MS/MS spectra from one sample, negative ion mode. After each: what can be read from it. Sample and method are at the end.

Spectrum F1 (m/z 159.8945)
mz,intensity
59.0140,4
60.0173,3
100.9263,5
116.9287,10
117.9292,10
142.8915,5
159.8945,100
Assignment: Reads as inorganic or metal-containing ion. Estimated probability 0.80. Elutes at 1.5 min. Collision energy 40.

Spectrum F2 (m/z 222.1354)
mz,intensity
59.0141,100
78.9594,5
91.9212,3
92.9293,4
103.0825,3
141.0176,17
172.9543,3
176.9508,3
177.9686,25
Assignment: Ion formula probably C9H20NO5-. Estimated probability 0.64. Elutes at 1.5 min. Collision energy 40.
Peaks: m/z 59.0141 C2H3O2-

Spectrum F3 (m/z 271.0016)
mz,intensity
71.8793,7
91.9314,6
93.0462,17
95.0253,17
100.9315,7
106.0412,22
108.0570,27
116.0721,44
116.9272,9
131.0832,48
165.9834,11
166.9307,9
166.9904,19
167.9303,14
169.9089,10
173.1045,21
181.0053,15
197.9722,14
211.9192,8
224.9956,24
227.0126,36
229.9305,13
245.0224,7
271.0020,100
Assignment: Neutral losses: CO2 to 227.0126, CH2O2 to 224.9956. Formula: undetermined. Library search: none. Elutes at 1.5 min. Collision energy 40.

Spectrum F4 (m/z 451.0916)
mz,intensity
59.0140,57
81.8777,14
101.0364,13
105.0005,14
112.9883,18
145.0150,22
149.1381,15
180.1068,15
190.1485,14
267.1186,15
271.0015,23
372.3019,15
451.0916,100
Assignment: Formula: undetermined. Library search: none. Elutes at 1.6 min. Collision energy 40.

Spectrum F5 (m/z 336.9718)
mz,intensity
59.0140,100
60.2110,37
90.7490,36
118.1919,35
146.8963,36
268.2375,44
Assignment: Likely salt cluster ion: C8H12O8NaK2-. A better scan would help confirm this. Estimated probability 0.81. Elutes at 1.6 min. Collision energy 40.

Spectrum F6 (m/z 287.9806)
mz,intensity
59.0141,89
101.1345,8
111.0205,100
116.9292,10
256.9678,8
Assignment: Candidate ion formulas, none certain: C6H8Cl2N3O6- 0.10. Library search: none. The spectrum may be mixed. Elutes at 1.7 min. Collision energy 40.

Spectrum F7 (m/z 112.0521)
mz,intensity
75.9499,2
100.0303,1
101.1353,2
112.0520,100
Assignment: Ion formula probably C4H6N3O-. Elutes at 1.9 min. Collision energy 40.

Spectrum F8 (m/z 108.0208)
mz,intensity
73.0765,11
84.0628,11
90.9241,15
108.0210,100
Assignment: Ion formula C4H2N3O-; adduct and structure open. May be an in-source fragment. Elutes at 1.9 min. Collision energy 40.

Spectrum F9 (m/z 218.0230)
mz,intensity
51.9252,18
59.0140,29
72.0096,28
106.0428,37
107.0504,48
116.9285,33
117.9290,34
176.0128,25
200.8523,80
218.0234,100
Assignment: Neutral losses: C2H2O to 176.0128. Formula: undetermined. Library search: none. The spectrum may be mixed. Elutes at 1.9 min. Collision energy 40.

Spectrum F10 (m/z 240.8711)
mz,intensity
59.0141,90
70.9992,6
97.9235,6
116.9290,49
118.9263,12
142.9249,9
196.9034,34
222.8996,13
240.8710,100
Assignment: Reads as inorganic or metal-containing ion. Estimated probability 0.80. The spectrum may be mixed. Elutes at 1.9 min. Collision energy 40.

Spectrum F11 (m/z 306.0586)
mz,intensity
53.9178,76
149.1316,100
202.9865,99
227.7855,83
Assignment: Reads as inorganic or metal-containing ion. Estimated probability 0.65. Elutes at 2.0 min. Collision energy 40.

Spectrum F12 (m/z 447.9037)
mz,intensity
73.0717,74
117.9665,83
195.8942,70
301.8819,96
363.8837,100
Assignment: Reads as inorganic or metal-containing ion. Estimated probability 0.65. Elutes at 2.2 min. Collision energy 40.

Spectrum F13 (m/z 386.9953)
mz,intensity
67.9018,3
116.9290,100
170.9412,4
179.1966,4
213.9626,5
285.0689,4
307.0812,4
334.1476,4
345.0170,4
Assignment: Reads as inorganic or metal-containing ion. Estimated probability 0.65. Elutes at 2.2 min. Collision energy 40.

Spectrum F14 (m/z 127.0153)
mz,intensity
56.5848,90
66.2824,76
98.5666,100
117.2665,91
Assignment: Ion formula probably C4H3N2O3-. A better scan would help confirm this. Some main peaks are unassigned, so the spectrum may be mixed. Elutes at 2.2 min. Collision energy 40.

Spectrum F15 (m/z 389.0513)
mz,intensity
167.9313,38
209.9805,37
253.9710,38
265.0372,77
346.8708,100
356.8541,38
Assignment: Reads as inorganic or metal-containing ion. Estimated probability 0.65. Elutes at 2.3 min. Collision energy 40.

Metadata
Source: Mus musculus
Instrument: Thermo Q Exactive HF hybrid Orbitrap
Study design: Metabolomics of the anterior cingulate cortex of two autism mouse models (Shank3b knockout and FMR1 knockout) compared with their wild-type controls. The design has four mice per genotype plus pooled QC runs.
Material: anterior cingulate cortex
Genotype: Shank3b knockout
This injection: chromatography: Reversed phase; Thermo Hypersil GOLD aQ (100 x 2.1mm,1.9um); sample source: Anterior Cingulate Cortex; treatment: KO
Project: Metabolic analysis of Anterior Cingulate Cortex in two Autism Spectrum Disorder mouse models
